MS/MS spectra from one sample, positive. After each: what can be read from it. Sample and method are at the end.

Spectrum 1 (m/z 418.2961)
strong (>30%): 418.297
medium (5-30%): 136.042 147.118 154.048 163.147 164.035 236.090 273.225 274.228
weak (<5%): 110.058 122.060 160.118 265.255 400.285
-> Best ion formula, uncertain: C25H40NO4+. RT 6.6 min.

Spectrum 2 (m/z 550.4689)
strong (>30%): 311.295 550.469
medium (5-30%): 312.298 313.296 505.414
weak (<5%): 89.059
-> Composition C30H64NO7+; not identified further. Some main peaks are unassigned, so the spectrum may be mixed. RT 6.6 min.

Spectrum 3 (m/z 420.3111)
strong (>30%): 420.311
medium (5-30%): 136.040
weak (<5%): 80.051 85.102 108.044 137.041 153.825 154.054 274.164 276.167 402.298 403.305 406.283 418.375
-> Composition C25H42NO4+; not identified further. RT 7.1 min.

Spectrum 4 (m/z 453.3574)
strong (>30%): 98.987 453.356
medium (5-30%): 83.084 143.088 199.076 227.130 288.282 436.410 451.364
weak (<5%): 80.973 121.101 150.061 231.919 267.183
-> By mass alone: 121.101 C9H13+, 83.084 C6H11+. RT 7.5 min.

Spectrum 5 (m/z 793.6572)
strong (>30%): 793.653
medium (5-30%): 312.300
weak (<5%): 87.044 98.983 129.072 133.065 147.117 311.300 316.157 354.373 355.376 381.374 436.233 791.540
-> By mass alone: 147.117 C11H15+, 87.044 C4H7O2+. RT 7.7 min.

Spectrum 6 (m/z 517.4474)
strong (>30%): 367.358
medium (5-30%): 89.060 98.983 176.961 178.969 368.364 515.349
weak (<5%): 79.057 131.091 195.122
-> By mass alone: 89.060 C4H9O2+. Formula candidates: C30H61O6+, score 0.21. RT 8.0 min.

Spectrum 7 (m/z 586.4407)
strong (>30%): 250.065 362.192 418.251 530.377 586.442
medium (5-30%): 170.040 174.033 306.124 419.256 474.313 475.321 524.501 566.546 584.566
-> Precursor loses C4H8 to 530.377. RT 8.6 min.

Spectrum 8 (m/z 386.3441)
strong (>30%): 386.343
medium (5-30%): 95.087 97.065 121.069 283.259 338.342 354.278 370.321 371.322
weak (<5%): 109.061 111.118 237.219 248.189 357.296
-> Precursor loses CH4S to 338.342. By mass alone: 97.065 C6H9O+. RT 8.8 min.

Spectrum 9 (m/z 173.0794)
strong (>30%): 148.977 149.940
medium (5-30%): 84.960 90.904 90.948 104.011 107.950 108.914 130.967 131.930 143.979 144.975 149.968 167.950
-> Likely inorganic or metal-containing ion. A better scan would help confirm this. RT 11.1 min.

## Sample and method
Source: Homo sapiens
Mass spectrometer: maXis
Sample: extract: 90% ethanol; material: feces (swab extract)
Study: AMG 500 09202016
